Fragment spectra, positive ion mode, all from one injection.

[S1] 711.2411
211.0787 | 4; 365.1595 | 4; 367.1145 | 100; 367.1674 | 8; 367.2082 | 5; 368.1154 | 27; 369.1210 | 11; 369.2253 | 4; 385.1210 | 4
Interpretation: Best ion formula, uncertain: C38H40NaO12+. tR 3.2 min.
Peaks:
  m/z 365.1595 C19H25O7+
  m/z 367.1145 C19H20NaO6+

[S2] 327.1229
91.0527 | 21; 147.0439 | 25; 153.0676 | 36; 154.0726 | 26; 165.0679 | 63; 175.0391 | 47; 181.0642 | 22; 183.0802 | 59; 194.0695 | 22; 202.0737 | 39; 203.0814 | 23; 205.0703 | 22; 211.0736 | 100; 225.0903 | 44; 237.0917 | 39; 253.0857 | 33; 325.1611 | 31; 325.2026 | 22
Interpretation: Ion formula C19H19O5+; adduct and structure open. Much of the strong signal is not assigned to this ion. tR 3.1 min.

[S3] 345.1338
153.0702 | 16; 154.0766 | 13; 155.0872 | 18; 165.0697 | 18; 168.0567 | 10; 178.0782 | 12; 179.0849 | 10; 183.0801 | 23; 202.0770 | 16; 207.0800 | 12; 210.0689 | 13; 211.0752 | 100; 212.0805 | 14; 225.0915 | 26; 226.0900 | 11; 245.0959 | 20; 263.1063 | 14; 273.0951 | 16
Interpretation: Ion C19H21O6+, likely [M+H]+ of C19H20O6; structure open. tR 3.1 min.
Peaks:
  m/z 153.0702 C12H9+
  m/z 154.0766 C12H10+•
  m/z 165.0697 C13H9+
  m/z 178.0782 C14H10+•
  m/z 179.0849 C14H11+
  m/z 183.0801 C13H11O+
  m/z 202.0770 C16H10+•
  m/z 207.0800 C15H11O+
  m/z 211.0752 C14H11O2+
  m/z 225.0915 C15H13O2+
  m/z 245.0959 C18H13O+
  m/z 263.1063 C18H15O2+ (loss of CH6O4)
Chance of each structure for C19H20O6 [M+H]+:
  Carpinontriol A, O=C1CC(O)C(O)Cc2ccc(O)c(c2)-c2cc(ccc2O)CC1O (0.12)
  carpinontriol B, O=C1CCc2ccc(O)c(c2)-c2cc(ccc2O)CC(O)C(O)C1O (0.10)
  O=C1CC(O)Cc2ccc(O)c(c2)-c2cc(ccc2O)CC(O)C1O (0.03)
  something else (0.75)

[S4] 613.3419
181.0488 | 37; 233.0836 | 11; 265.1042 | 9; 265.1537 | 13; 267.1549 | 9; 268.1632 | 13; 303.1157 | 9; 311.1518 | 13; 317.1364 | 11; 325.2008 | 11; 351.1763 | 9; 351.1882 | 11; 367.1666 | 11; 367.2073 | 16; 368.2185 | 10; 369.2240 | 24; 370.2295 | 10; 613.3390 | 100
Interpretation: No confident formula. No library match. tR 3.2 min.

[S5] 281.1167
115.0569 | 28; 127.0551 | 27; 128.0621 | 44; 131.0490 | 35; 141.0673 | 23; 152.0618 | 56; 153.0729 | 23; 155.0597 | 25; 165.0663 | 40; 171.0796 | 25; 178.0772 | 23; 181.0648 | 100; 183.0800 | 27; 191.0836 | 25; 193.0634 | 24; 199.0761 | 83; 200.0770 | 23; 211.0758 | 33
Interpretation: Best ion formula, uncertain: C18H17O3+. tR 3.4 min.
Peaks:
  m/z 127.0551 C10H7+
  m/z 128.0621 C10H8+•
  m/z 131.0490 C9H7O+
  m/z 152.0618 C12H8+•
  m/z 171.0796 C12H11O+
  m/z 178.0772 C14H10+•
  m/z 181.0648 C13H9O+
  m/z 183.0800 C13H11O+ (loss of C5H6O2)
  m/z 193.0634 C14H9O+ (loss of C4H8O2)
  m/z 199.0761 C13H11O2+ (loss of C5H6O)
  m/z 211.0758 C14H11O2+ (loss of C4H6O)

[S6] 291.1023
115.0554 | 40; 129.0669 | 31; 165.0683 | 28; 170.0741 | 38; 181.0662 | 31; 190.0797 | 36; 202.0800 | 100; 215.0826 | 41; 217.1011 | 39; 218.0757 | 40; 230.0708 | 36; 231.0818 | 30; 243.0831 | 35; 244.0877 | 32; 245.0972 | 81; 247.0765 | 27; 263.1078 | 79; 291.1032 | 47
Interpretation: Precursor loses CO to 263.1078, CH2O2 to 245.0972, C2H4O2 to 231.0818, C2H2O3 to 217.1011. No confident formula. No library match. tR 3.4 min.

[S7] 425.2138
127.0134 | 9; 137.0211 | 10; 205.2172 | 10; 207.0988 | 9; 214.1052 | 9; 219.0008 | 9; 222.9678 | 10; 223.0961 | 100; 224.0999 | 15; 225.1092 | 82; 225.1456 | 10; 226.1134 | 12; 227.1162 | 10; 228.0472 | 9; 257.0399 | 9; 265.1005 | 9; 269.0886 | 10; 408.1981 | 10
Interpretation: Best ion formula, uncertain: C20H34NaO8+. tR 2.4 min.
Peaks:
  m/z 137.0211 C5H6NaO3+
  m/z 207.0988 C10H16NaO3+
  m/z 223.0961 C12H15O4+
  m/z 225.1092 C10H18NaO4+
  m/z 225.1456 C11H22NaO3+

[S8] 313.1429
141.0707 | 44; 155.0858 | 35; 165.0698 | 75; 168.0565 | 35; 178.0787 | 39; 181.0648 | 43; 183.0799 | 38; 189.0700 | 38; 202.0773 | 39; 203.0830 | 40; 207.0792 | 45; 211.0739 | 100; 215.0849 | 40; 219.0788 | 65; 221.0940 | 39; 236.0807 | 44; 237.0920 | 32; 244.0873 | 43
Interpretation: Ion C19H21O4+, likely [M+H]+ of C19H20O4; structure open. tR 3.3 min.
Peaks:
  m/z 141.0707 C11H9+
  m/z 155.0858 C12H11+
  m/z 165.0698 C13H9+
  m/z 168.0565 C12H8O+•
  m/z 178.0787 C14H10+•
  m/z 181.0648 C13H9O+
  m/z 183.0799 C13H11O+
  m/z 202.0773 C16H10+•
  m/z 207.0792 C15H11O+
  m/z 211.0739 C14H11O2+
  m/z 215.0849 C17H11+ (loss of C2H10O4)
  m/z 237.0920 C16H13O2+ (loss of C3H8O2)
  m/z 244.0873 C18H12O+•

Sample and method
Organism listed for the study: Homo sapiens
Instrument: maXis
Study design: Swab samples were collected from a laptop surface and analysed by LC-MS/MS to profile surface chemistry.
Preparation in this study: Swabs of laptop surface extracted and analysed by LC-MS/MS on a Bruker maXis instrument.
Setting: laptop surface
Material: laptop surface swab
Dataset: laptop v3
Keywords: Laptop
Accession: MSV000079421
